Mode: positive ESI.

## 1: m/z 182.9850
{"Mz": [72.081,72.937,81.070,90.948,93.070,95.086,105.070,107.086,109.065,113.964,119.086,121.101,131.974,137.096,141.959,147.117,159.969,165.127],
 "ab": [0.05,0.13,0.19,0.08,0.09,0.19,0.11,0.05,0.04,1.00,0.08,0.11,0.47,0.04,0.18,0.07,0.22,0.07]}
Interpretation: Probably not a sample metabolite as such: iron adduct ion, FeC5H7N2O2+. A better scan would help confirm this. Confidence 0.80. Elutes at 221 s.

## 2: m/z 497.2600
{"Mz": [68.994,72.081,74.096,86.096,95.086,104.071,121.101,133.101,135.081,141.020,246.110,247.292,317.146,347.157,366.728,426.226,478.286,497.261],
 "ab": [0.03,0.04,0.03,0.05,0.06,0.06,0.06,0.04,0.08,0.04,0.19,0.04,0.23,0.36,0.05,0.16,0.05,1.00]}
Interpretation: Small ions: 135.081 C9H11O+, 133.101 C10H13+, 121.101 C9H13+, 104.071 C4H10NO2+, 95.086 C7H11+, 86.096 C5H12N+, 74.096 C4H12N+, 72.081 C4H10N+. Elutes at 222 s.

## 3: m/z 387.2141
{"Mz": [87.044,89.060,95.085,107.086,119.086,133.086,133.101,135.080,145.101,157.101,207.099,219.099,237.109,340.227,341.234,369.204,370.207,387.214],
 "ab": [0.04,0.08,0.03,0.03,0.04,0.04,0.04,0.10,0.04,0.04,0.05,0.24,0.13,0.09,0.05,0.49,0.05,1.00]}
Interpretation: Ion C21H32NaO5+, likely [M+Na]+ of C21H32O5; structure open. Another ion of the same compound would help confirm this. Confidence 0.74. Elutes at 222 s.
Peaks: 87.044 C4H7O2+ | 95.085 C7H11+ | 107.086 C8H11+ | 119.086 C9H11+ | 133.101 C10H13+ | 135.080 C9H11O+ | 145.101 C11H13+ | 157.101 C12H13+ | 207.099 C10H16NaO3+ | 219.099 C11H16NaO3+ | 237.109 C11H18NaO4+ | 369.204 C21H30NaO4+ (loss of H2O) | 387.214 C21H32NaO5+ (precursor)

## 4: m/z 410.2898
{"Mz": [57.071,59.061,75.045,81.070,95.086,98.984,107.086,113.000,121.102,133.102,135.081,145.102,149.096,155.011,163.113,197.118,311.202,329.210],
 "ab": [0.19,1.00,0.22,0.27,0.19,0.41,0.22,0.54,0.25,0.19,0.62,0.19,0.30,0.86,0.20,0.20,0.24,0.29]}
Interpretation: Ion C23H40NO5+, likely [M+NH4]+ of C23H36O5; structure open. Confidence 0.97. Elutes at 222 s.
Peaks: 57.071 C4H9+ | 75.045 C3H7O2+ | 81.070 C6H9+ | 95.086 C7H11+ | 107.086 C8H11+ | 121.102 C9H13+ | 133.102 C10H13+ | 135.081 C9H11O+ | 145.102 C11H13+ | 149.096 C10H13O+ | 163.113 C11H15O+ | 197.118 C11H17O3+ | 311.202 C21H27O2+ (loss of C2H13NO3) | 329.210 C21H29O3+ (loss of C2H11NO2)

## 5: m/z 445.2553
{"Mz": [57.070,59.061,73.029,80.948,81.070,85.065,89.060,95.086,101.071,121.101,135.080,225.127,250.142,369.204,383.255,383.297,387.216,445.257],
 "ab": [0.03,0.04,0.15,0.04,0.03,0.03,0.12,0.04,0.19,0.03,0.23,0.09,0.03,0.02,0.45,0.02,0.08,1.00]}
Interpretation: Ion formula probably C24H38NaO6+. Confidence 0.84. Elutes at 224 s.
Peaks: 57.070 C4H9+ | 73.029 C3H5O2+ | 81.070 C6H9+ | 85.065 C5H9O+ | 95.086 C7H11+ | 121.101 C9H13+ | 135.080 C9H11O+ | 225.127 C16H17O+ | 369.204 C21H30NaO4+ (loss of C3H8O2) | 383.255 C23H36NaO3+ (loss of CH2O3) | 445.257 C24H38NaO6+ (precursor)

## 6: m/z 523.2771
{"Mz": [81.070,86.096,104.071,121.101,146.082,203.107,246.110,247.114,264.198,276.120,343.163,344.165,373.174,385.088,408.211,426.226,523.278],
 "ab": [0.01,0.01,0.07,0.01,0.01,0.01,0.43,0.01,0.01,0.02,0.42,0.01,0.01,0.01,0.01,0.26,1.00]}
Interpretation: Ion formula probably C28H40N2NaO6+. Confidence 0.61. Elutes at 225 s.
Peaks: 104.071 C4H10NO2+ | 246.110 C12H17NNaO3+ | 276.120 C13H19NNaO4+ | 343.163 C17H24N2NaO4+ | 523.278 C28H40N2NaO6+ (precursor)

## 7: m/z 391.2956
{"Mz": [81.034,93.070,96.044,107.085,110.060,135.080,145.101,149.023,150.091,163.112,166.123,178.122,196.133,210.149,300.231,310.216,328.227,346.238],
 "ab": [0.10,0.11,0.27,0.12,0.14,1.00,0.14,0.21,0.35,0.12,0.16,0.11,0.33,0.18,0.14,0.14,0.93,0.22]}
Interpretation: Ion formula probably C23H39N2O3+. Confidence 0.65. Elutes at 225 s.
Peaks: 81.034 C5H5O+ | 93.070 C7H9+ | 96.044 C5H6NO+ | 107.085 C8H11+ | 110.060 C6H8NO+ | 135.080 C9H11O+ | 145.101 C11H13+ | 149.023 C8H5O3+ | 150.091 C9H12NO+ | 163.112 C11H15O+ | 166.123 C10H16NO+ | 178.122 C11H16NO+ | 196.133 C11H18NO2+ | 210.149 C12H20NO2+ | 300.231 C20H30NO+ (loss of C3H9NO2) | 310.216 C21H28NO+ (loss of C2H11NO2) | 328.227 C21H30NO2+ (loss of C2H9NO) | 346.238 C21H32NO3+ (loss of C2H7N)

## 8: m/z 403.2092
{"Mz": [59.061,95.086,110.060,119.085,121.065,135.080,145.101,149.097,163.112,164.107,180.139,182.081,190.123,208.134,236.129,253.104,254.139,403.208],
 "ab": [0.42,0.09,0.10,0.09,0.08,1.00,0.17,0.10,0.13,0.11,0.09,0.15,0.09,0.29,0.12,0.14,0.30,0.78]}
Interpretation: Small ions: 149.097 C10H13O+, 145.101 C11H13+, 135.080 C9H11O+, 119.085 C9H11+, 110.060 C6H8NO+, 95.086 C7H11+, 59.061 C2H7N2+. Formula candidates: C19H27N6O4+ 0.26. Elutes at 225 s.

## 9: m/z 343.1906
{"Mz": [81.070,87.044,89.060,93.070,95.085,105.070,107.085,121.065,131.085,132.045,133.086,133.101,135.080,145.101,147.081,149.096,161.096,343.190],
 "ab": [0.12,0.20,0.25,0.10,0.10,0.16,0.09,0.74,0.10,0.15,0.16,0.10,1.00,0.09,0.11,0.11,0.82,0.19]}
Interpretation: Ion C21H27O4+, likely [M+H]+ of C21H26O4; structure open. Confidence 0.84. Elutes at 225 s.
Peaks: 81.070 C6H9+ | 87.044 C4H7O2+ | 93.070 C7H9+ | 95.085 C7H11+ | 105.070 C8H9+ | 107.085 C8H11+ | 121.065 C8H9O+ | 131.085 C10H11+ | 133.101 C10H13+ | 135.080 C9H11O+ | 145.101 C11H13+ | 147.081 C10H11O+ | 149.096 C10H13O+ | 161.096 C11H13O+ | 343.190 C21H27O4+ (precursor)

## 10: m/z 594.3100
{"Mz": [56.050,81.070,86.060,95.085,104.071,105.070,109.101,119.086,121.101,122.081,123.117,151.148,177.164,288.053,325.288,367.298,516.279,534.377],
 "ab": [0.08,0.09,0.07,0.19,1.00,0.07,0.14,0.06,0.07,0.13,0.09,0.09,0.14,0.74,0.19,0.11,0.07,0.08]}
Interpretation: The ion is C27H48NO13+. A better scan would help confirm this. Confidence 0.90. Elutes at 226 s.
Peaks: 81.070 C6H9+ | 95.085 C7H11+ | 105.070 C8H9+ | 109.101 C8H13+ | 119.086 C9H11+ | 121.101 C9H13+ | 123.117 C9H15+ | 151.148 C11H19+ | 177.164 C13H21+ | 325.288 C24H37+ | 367.298 C26H39O+ | 516.279 C25H42NO10+ (loss of C2H6O3)

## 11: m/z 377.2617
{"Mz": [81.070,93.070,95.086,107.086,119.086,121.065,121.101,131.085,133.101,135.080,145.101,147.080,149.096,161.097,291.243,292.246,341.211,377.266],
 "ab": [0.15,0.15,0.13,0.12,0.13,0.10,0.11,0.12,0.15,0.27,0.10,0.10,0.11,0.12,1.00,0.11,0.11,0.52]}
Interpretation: Small ions: 149.096 C10H13O+, 145.101 C11H13+, 135.080 C9H11O+, 133.101 C10H13+, 131.085 C10H11+, 121.101 C9H13+, 119.086 C9H11+, 107.086 C8H11+, 95.086 C7H11+, 93.070 C7H9+, 81.070 C6H9+. Formula candidates: C22H37N2OS+ 0.47. Elutes at 227 s.

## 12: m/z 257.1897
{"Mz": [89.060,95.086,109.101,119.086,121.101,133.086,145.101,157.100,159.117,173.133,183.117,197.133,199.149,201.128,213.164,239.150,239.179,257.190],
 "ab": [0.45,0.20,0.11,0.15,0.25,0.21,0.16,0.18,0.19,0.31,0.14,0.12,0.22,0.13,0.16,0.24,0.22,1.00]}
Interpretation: The ion is C18H25O+. Confidence 1.00. Elutes at 227 s.
Peaks: 95.086 C7H11+ | 109.101 C8H13+ | 119.086 C9H11+ | 121.101 C9H13+ | 145.101 C11H13+ | 157.100 C12H13+ | 159.117 C12H15+ (loss of C6H10O) | 173.133 C13H17+ (loss of C5H8O) | 183.117 C14H15+ (loss of C4H10O) | 197.133 C15H17+ (loss of C3H8O) | 199.149 C15H19+ (loss of C3H6O) | 201.128 C14H17O+ (loss of C4H8) | 213.164 C16H21+ (loss of C2H4O) | 239.179 C18H23+ (loss of H2O) | 257.190 C18H25O+ (precursor)

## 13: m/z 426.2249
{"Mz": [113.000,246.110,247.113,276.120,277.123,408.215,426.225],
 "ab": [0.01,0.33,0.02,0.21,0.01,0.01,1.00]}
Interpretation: Ion C23H33NNaO5+, likely [M+Na]+ of C23H33NO5; structure open. Confidence 0.73. Elutes at 227 s.
Peaks: 246.110 C12H17NNaO3+ | 276.120 C13H19NNaO4+ | 426.225 C23H33NNaO5+ (precursor)

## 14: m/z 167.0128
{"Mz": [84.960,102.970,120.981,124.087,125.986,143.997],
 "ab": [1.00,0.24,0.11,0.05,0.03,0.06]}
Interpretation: Likely inorganic or metal-containing ion. Confidence 0.80. Elutes at 228 s.

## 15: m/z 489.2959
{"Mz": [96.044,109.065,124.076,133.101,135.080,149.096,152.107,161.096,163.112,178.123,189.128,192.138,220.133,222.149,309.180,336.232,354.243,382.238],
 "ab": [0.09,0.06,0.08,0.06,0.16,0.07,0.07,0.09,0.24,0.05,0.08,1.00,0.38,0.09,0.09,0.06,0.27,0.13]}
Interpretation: Ion formula probably C27H41N2O6+. Confidence 0.84. Elutes at 228 s.
Candidates, with the chance of each: CCOC(=O)C(CCC1CCCCC1)C1C(=O)N(CC(=O)OC(C)(C)C)c2ccccc2OC1N as [M+H]+, p=0.05 | CC(=CC=CC(C)CCC=C(C)CC1OC(=O)C(C)=C1O)CCCC1=CCN(CC(=O)O)C1=O as [M+NH4]+, p=0.05 | other, p=0.90
Peaks: 96.044 C5H6NO+ | 109.065 C7H9O+ | 124.076 C7H10NO+ | 133.101 C10H13+ | 135.080 C9H11O+ | 149.096 C10H13O+ | 152.107 C9H14NO+ | 161.096 C11H13O+ | 163.112 C11H15O+ | 178.123 C11H16NO+ | 189.128 C13H17O+ | 192.138 C12H18NO+ | 220.133 C13H18NO2+ | 222.149 C13H20NO2+ | 309.180 C16H25N2O4+ | 336.232 C23H30NO+ | 354.243 C23H32NO2+ | 382.238 C24H32NO3+

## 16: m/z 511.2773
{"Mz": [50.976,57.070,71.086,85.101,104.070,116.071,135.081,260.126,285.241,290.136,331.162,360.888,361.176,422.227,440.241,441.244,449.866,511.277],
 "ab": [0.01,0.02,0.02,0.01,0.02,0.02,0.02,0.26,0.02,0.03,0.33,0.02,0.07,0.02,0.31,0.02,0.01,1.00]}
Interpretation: Ion formula probably C27H40N2NaO6+. Another ion of the same compound would help confirm this. Confidence 0.82. Elutes at 229 s.
Peaks: 57.070 C4H9+ | 71.086 C5H11+ | 85.101 C6H13+ | 104.070 C4H10NO2+ | 116.071 C5H10NO2+ | 135.081 C9H11O+ | 260.126 C13H19NNaO3+ | 290.136 C14H21NNaO4+ | 331.162 C16H24N2NaO4+ | 440.241 C24H35NNaO5+ (loss of C3H5NO) | 511.277 C27H40N2NaO6+ (precursor)

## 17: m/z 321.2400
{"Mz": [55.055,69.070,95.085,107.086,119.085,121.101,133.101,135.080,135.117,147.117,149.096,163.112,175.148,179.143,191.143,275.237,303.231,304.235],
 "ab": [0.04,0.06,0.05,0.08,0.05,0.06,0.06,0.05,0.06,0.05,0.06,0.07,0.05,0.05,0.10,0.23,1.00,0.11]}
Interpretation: Tentatively 12,15-Epoxy-13,14-dimethyloctadeca-12,14,16-trienoic acid, CC=Cc1oc(CCCCCCCCCCC(=O)O)c(C)c1C or a related isomer (C20H32O3, [M+H]+). Confidence 0.56. Elutes at 229 s.
Candidates for C20H32O3 [M+H]+, with the chance of each: 12,15-Epoxy-13,14-dimethyloctadeca-12,14,16-trienoic acid, CC=Cc1oc(CCCCCCCCCCC(=O)O)c(C)c1C, p=0.56 | 6-Oxocativic acid, CC1=CC(=O)C2C(C)(C)CCCC2(C)C1CCC(C)CC(=O)O, p=0.06 | other, p=0.38
Peaks: 55.055 C4H7+ | 69.070 C5H9+ | 95.085 C7H11+ | 107.086 C8H11+ | 119.085 C9H11+ | 121.101 C9H13+ | 133.101 C10H13+ | 135.080 C9H11O+ | 135.117 C10H15+ | 147.117 C11H15+ | 149.096 C10H13O+ | 163.112 C11H15O+ | 175.148 C13H19+ | 179.143 C12H19O+ | 191.143 C13H19O+ | 275.237 C19H31O+ (loss of CH2O2) | 303.231 C20H31O2+ (loss of H2O)

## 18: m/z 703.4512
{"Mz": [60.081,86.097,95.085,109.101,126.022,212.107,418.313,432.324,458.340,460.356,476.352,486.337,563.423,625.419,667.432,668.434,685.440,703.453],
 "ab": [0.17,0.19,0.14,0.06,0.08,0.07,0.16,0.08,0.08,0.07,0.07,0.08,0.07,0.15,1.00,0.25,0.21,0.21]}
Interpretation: Losses from the precursor: H2O to 685.440, 2 H2O to 667.432. Small ions: 109.101 C8H13+, 95.085 C7H11+, 86.097 C5H12N+, 60.081 C3H10N+. Commonly read as 86.097 (leucine or isoleucine immonium), though other structures fit. Elutes at 229 s.

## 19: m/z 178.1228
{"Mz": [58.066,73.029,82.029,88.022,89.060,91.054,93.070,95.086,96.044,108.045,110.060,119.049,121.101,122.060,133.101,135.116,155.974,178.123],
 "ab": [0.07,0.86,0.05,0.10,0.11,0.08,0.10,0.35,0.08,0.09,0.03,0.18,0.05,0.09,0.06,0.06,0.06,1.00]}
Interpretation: Ion C11H16NO+, likely [M+H]+ of C11H15NO; structure open. Elutes at 229 s.

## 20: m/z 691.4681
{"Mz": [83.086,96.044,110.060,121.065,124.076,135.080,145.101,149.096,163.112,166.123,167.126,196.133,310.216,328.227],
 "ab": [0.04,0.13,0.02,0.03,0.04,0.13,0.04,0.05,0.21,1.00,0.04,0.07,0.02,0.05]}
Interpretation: Ion formula probably C42H63N2O6+. Confidence 0.58. Elutes at 230 s.
Peaks: 83.086 C6H11+ | 96.044 C5H6NO+ | 124.076 C7H10NO+ | 135.080 C9H11O+ | 145.101 C11H13+ | 149.096 C10H13O+ | 163.112 C11H15O+ | 166.123 C10H16NO+ | 196.133 C11H18NO2+ | 328.227 C21H30NO2+

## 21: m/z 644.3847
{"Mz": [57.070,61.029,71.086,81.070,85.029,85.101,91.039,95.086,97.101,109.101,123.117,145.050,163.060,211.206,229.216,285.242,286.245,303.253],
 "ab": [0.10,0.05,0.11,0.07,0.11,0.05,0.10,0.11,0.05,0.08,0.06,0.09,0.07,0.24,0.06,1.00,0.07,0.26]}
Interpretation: Ion formula probably C29H58NO14+. Elutes at 231 s.
Peaks: 57.070 C4H9+ | 61.029 C2H5O2+ | 71.086 C5H11+ | 81.070 C6H9+ | 85.029 C4H5O2+ | 85.101 C6H13+ | 91.039 C3H7O3+ | 95.086 C7H11+ | 97.101 C7H13+ | 109.101 C8H13+ | 123.117 C9H15+ | 145.050 C6H9O4+ | 163.060 C6H11O5+ | 211.206 C14H27O+ | 229.216 C14H29O2+ | 285.242 C17H33O3+ | 303.253 C17H35O4+

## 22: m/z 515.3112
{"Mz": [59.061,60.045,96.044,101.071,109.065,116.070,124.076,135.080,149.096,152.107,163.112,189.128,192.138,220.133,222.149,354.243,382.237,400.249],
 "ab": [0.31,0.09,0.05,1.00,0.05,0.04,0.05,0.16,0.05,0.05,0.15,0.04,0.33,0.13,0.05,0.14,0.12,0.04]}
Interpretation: Ion formula probably C29H43N2O6+. Confidence 0.77. Elutes at 231 s.
Peaks: 59.061 C2H7N2+ | 60.045 C2H6NO+ | 96.044 C5H6NO+ | 101.071 C4H9N2O+ | 109.065 C7H9O+ | 116.070 C5H10NO2+ | 124.076 C7H10NO+ | 135.080 C9H11O+ | 149.096 C10H13O+ | 152.107 C9H14NO+ | 163.112 C11H15O+ | 189.128 C13H17O+ | 192.138 C12H18NO+ | 220.133 C13H18NO2+ | 222.149 C13H20NO2+ | 354.243 C23H32NO2+ | 382.237 C24H32NO3+ | 400.249 C24H34NO4+

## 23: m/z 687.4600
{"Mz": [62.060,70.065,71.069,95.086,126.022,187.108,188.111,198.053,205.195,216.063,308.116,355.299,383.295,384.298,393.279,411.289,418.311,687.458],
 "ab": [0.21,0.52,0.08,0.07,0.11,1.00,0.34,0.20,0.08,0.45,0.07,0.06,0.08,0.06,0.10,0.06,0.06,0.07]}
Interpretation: Small ions: 95.086 C7H11+, 70.065 C4H8N+, 62.060 C2H8NO+. Commonly read as 70.065 (proline immonium), though other structures fit. Elutes at 231 s.

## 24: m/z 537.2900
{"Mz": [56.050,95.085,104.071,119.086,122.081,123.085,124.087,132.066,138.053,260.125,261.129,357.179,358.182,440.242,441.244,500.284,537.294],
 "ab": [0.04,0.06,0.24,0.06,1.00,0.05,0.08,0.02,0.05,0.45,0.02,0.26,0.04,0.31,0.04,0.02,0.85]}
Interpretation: Ion formula probably C29H42N2NaO6+. Another ion of the same compound would help confirm this. Confidence 0.67. Elutes at 232 s.
Peaks: 95.085 C7H11+ | 104.071 C4H10NO2+ | 119.086 C9H11+ | 122.081 C4H12NO3+ | 138.053 C5H9NNaO2+ | 260.125 C13H19NNaO3+ | 357.179 C18H26N2NaO4+ | 537.294 C29H42N2NaO6+ (precursor)

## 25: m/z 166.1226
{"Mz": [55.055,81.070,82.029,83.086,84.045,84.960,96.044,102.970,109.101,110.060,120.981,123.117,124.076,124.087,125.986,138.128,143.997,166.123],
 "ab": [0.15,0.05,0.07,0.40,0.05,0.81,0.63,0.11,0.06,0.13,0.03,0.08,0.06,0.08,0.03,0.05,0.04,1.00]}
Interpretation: The ion is C10H16NO+. Confidence 0.99. Elutes at 232 s.
Peaks: 55.055 C4H7+ | 81.070 C6H9+ (loss of C4H7NO) | 82.029 C4H4NO+ (loss of C6H12) | 83.086 C6H11+ (loss of C4H5NO) | 84.045 C4H6NO+ (loss of C6H10) | 96.044 C5H6NO+ (loss of C5H10) | 109.101 C8H13+ (loss of C2H3NO) | 110.060 C6H8NO+ (loss of C4H8) | 123.117 C9H15+ (loss of HNCO) | 124.076 C7H10NO+ (loss of C3H6) | 138.128 C9H16N+ (loss of CO) | 166.123 C10H16NO+ (precursor)

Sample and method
Source given for the study: environmental samples
Instrument: Q Exactive
Preparation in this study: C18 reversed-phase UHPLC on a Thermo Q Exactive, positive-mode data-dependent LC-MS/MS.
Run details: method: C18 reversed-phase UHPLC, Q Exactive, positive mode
Project: EMP 500 Metabolomics
